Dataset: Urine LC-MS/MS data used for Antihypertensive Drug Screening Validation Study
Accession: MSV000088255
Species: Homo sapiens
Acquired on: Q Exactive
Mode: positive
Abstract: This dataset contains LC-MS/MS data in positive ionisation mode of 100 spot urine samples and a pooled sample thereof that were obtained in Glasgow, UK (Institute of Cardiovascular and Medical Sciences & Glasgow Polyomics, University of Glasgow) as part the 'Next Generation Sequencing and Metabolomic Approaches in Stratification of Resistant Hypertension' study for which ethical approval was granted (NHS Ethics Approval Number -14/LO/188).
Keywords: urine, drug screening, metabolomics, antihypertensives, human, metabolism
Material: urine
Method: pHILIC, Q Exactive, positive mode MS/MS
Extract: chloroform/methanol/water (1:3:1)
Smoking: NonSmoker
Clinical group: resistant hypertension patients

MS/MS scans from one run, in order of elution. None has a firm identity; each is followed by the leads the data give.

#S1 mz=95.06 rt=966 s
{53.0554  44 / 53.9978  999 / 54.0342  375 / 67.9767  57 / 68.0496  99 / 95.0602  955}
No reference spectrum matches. Formula: undetermined. Fragments with one fitting formula: 68.0496 C4H6N+, 54.0342 C3H4N+.

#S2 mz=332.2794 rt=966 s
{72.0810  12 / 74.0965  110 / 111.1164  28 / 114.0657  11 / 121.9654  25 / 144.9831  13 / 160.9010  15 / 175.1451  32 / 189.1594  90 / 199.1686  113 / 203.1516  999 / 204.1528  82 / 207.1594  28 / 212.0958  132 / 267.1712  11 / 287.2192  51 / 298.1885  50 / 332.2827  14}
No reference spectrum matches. Formula: undetermined. Fragments with one fitting formula: 74.0965 C4H12N+.

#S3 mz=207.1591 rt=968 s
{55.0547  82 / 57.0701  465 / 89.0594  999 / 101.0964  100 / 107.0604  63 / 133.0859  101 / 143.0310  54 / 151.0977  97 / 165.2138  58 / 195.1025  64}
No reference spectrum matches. Formula: undetermined. Fragments with one fitting formula: 151.0977 C7H11N4+, 133.0859 C6H13O3+, 107.0604 C6H7N2+, 101.0964 C6H13O+, 89.0594 C4H9O2+, 57.0701 C4H9+. Commonly read as 89.0594 (polyethylene glycol unit), though other structures fit.
